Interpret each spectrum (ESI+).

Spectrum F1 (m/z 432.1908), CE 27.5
88.112 8 C5H14N+
89.060 12
119.085 24 C9H11+
133.085 10
135.080 10 C9H11O+
224.163 14
225.167 11
251.017 7
331.131 11
372.170 28 C23H22N3O2+ loss of C2H4O2
378.058 7
386.185 68 C24H24N3O2+ loss of CH2O2
387.169 10 C24H23N2O3+ loss of CH3NO
389.171 9
404.197 68 C24H26N3O3+ loss of CO
414.180 100 C25H24N3O3+ loss of H2O
414.233 9
432.190 41 C25H26N3O4+ precursor
Ion formula probably C25H26N3O4+. (p = 0.73). tR 4.4 min.

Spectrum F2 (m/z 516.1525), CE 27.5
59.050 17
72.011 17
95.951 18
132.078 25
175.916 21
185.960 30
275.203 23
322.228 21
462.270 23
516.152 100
Composition C26H27KN3O6+; not identified further. This ion alone may not settle the call. tR 2.7 min.

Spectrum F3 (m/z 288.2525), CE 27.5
70.065 6 C4H8N+
88.076 100 C4H10NO+
106.086 21 C4H12NO2+ loss of C12H22O
227.200 45 C14H27O2+ loss of C2H7NO
288.253 26 C16H34NO3+ precursor
[M+H]+ of C16H33NO3; a weak lead is Lauryl diethanolamide, CCCCCCCCCCCC(=O)N(CCO)CCO or something close to it. (p = 0.61). tR 3.8 min.
Chance of each structure for C16H33NO3 [M+H]+: 0.61 Lauryl diethanolamide, CCCCCCCCCCCC(=O)N(CCO)CCO | 0.06 2-(2-hydroxyethylamino)ethyl dodecanoate, CCCCCCCCCCCC(=O)OCCNCCO | 0.33 none of these

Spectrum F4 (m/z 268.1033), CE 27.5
136.062 100 C5H6N5+ protonated adenine
268.103 15 C10H14N5O4+ precursor
[M+H]+ of C10H13N5O4: Adenosine, Nc1ncnc2c1ncn2C1OC(CO)C(O)C1O. (p = 0.90). tR 3.7 min.
Chance of each structure for C10H13N5O4 [M+H]+: 0.90 Adenosine, Nc1ncnc2c1ncn2C1OC(CO)C(O)C1O | 0.10 none of these

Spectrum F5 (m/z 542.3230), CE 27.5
86.096 4 C5H12N+
184.073 100
261.126 3
444.295 5
Composition C28H49NO7P+; not identified further. Likely class: Glycerophospholipids. (p = 1.00). tR 4.3 min.

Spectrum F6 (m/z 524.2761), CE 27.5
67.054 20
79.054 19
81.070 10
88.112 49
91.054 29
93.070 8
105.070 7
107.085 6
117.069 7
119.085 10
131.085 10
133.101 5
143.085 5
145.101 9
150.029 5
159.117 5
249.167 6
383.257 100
Losses from the precursor: C2H8NO4P to 383.257. Tentative formulas, best first: C27H43NO7P+ (score 0.76, explains 88%). The first would be C27H42NO7P as [M+H]+. If C27H43NO7P+: fragment formulas: 383.257 C25H35O3+, 159.117 C12H15+, 145.101 C11H13+, 143.085 C11H11+, 133.101 C10H13+, 131.085 C10H11+, 119.085 C9H11+, 117.069 C9H9+, 107.085 C8H11+, 105.070 C8H9+, 93.070 C7H9+, 91.054 C7H7+, 88.112 C5H14N+, 81.070 C6H9+, 79.054 C6H7+, 67.054 C5H7+. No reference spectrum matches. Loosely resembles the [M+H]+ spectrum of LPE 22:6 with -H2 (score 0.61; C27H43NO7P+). tR 4.5 min.

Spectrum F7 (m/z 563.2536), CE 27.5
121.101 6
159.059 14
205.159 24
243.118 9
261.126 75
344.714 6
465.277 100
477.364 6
Losses from the precursor: H3PO4 to 465.277. Small ions: 121.101 C9H13+. Tentative formulas, best first: C33H37F2N2O2S+ (score 0.46, explains 87%). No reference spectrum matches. tR 3.9 min.

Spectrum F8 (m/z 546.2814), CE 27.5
67.054 13 C5H7+
69.069 6 C5H9+
81.070 22 C6H9+
88.039 9 C3H6NO2+
89.060 7 C4H9O2+
91.054 10 C7H7+
93.070 11 C7H9+
95.085 27 C7H11+
105.070 24 C8H9+
107.085 6 C8H11+
119.085 26 C9H11+
121.101 26 C9H13+
129.054 8 C6H9O3+
133.101 14 C10H13+
203.179 9 C15H23+
247.895 7
315.026 6
361.272 100
Composition C26H45NO9P+; not identified further. Likely class: Glycerophospholipids. (p = 0.99). tR 4.4 min.

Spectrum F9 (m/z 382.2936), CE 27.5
55.054 4 C4H7+
60.081 23 C3H10N+
69.070 52 C5H9+
85.028 78 C4H5O2+
87.044 6 C4H7O2+
95.086 4 C7H11+
109.101 16 C8H13+
111.116 4 C8H15+
114.066 5
123.116 23 C9H15+
139.111 6 C9H15O+
153.127 6 C10H17O+
221.189 4
382.294 100 C22H40NO4+ precursor
Composition C22H40NO4+; not identified further. (p = 1.00). tR 3.3 min.

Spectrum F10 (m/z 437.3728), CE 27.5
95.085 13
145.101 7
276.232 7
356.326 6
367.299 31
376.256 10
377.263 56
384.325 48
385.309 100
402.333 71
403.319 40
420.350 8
Small ions: 145.101 C11H13+, 95.085 C7H11+. Formula: undetermined. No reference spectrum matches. tR 4.5 min.

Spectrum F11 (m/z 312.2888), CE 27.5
57.070 3
69.070 3
73.029 3
81.070 3
97.065 4 C6H9O+
99.044 18 C5H7O2+
109.101 5 C8H13+
121.101 10 C9H13+ loss of C10H25NO2
123.116 3
135.117 6 C10H15+ loss of C9H23NO2
164.930 4
191.178 14
224.844 3
244.007 3
253.215 100 C16H29O2+ loss of C3H9N
265.916 4
266.912 6
312.289 60 C19H38NO2+ precursor
Likely formula C19H38NO2 ([M]+, ion C19H38NO2+). Likely class: Organonitrogen compounds. (p = 0.88). tR 4.1 min.

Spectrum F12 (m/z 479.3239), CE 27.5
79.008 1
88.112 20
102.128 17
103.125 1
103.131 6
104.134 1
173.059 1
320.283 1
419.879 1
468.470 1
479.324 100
Small ions: 102.128 C6H16N+, 88.112 C5H14N+. Formula: undetermined. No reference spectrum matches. tR 4.3 min.

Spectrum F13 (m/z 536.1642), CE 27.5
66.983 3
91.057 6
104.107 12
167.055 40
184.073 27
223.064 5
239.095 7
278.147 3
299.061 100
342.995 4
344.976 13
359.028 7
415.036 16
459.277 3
Reads as siloxane background ion. (p = 0.95). tR 3.6 min.

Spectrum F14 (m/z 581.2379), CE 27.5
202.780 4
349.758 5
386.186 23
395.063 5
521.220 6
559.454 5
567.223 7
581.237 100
Formula: undetermined. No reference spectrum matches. tR 3.5 min.

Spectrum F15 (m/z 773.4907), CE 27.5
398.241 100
[2M+Na]+ of C21H33N3O3; best candidate, uncertain: CC(C)(C)C(=O)Nc1cc(NC(=O)C(C)(C)C)cc(NC(=O)C(C)(C)C)c1. This ion alone may not settle the call. (p = 0.60). tR 3.3 min.

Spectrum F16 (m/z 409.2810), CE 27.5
57.070 24 C4H9+
100.940 2
124.923 3
127.055 2
164.930 3
168.215 2
191.110 2
207.111 4
274.088 2
308.196 100 C16H26N3O3+ loss of C5H11NO
325.211 3
350.968 3
374.243 72 C21H32N3O3+ loss of H2O + NH3
392.253 92 C21H34N3O4+ loss of NH3
Ion formula probably C21H37N4O4+. (p = 0.89). tR 4.1 min.
Chance of each structure for C21H33N3O4 [M+NH4]+: 0.17 CC(C)(C)C(=O)Nc1cc(NC(=O)C(C)(C)C)c(O)c(NC(=O)C(C)(C)C)c1 (in silico) | 0.83 none of these

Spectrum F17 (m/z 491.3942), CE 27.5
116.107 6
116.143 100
Tentative formulas, best first: C28H51N4O3+ (score 0.62, explains 81%). The first would be C28H50N4O3 as [M+H]+. If C28H51N4O3+: peaks explained: 116.143 C7H18N+, 116.107 C6H14NO+. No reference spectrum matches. tR 3.2 min.

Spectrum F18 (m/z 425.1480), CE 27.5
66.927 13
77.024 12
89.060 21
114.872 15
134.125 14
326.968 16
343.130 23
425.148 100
Ion formula probably C21H26KN2O5+. This ion alone may not settle the call. tR 3.9 min.

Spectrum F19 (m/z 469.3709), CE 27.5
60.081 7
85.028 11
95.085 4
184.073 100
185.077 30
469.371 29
Small ions: 85.028 C4H5O2+, 60.081 C3H10N+. Formula: undetermined. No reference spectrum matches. The spectrum may be mixed. tR 4.7 min.

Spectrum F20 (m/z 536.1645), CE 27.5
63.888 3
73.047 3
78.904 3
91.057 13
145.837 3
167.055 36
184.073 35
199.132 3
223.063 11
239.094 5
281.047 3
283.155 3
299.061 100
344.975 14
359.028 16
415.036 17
Reads as siloxane background ion. (p = 0.95). tR 2.7 min.

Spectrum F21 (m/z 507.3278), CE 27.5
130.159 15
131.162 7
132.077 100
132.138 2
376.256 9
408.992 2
Small ions: 130.159 C8H20N+. Formula: undetermined. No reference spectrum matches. tR 3.3 min.

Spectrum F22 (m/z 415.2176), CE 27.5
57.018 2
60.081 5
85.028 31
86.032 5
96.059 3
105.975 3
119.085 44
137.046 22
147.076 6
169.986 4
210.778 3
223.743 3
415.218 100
Small ions: 147.076 C5H11N2O3+, 137.046 C5H5N4O+, 119.085 C9H11+, 85.028 C4H5O2+, 60.081 C3H10N+. Possible markers: 85.028 (the acylcarnitine marker). Formula: undetermined. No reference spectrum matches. tR 3.4 min.

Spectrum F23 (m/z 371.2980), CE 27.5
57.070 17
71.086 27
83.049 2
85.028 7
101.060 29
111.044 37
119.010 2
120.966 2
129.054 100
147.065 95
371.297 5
Tentatively the lipid CAR 14:1 (C21H40NO4, [M]+). The selected precursor is its M+1 isotope peak. (p = 0.57) The spectrum may be mixed. tR 3.7 min.

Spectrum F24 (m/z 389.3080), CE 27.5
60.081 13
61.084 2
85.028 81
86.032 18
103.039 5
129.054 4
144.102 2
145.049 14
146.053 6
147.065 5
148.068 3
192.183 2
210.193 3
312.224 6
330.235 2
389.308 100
Composition C21H42NO5+; not identified further. The selected precursor is its M+1 isotope peak. (p = 0.96). tR 3.6 min.

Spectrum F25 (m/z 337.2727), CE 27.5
55.055 17 C4H7+
57.034 29 C3H5O+
57.070 12 C4H9+
67.054 49 C5H7+
69.070 47 C5H9+
81.070 69 C6H9+
83.085 41 C6H11+
93.070 18 C7H9+
95.085 66 C7H11+
97.065 12 C6H9O+
97.101 16 C7H13+
105.070 9 C8H9+
107.085 30 C8H11+
109.101 41 C8H13+
121.101 14 C9H13+
123.117 30 C9H15+
135.117 9 C10H15+
337.274 100 C21H37O3+ precursor
Likely the lipid MG 18:2 (C21H38O4, [M+H-H2O]+). (p = 0.89). tR 4.5 min.

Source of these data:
Mass spectrometer: Thermo Q Exactive Orbitrap
Run type: pooled QC
Method: positive mode
Run details: material: Heart; genotype: WT; sample source: Heart
Study: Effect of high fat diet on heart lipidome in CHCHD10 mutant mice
